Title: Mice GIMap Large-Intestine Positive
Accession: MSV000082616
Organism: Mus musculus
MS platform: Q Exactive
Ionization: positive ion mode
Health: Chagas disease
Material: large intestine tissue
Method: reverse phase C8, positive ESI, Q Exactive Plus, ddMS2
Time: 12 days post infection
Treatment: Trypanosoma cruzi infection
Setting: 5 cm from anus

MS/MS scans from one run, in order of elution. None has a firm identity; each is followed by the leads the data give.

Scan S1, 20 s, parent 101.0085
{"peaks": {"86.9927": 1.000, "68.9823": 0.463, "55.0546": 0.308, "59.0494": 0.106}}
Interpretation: Probably not a sample metabolite as such: magnesium adduct ion, MgC2H5O3+.

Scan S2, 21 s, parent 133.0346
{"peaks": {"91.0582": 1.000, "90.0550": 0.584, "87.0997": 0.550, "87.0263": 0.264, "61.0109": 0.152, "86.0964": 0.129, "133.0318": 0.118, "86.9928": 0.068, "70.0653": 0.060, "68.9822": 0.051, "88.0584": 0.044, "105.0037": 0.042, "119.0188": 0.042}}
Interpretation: No confident formula. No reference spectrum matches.

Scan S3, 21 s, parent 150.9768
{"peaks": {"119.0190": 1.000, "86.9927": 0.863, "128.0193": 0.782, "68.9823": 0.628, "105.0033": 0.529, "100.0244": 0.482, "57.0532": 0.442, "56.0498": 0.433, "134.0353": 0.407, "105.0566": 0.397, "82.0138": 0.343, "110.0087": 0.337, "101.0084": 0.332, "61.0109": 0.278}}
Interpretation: No confident formula. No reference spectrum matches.
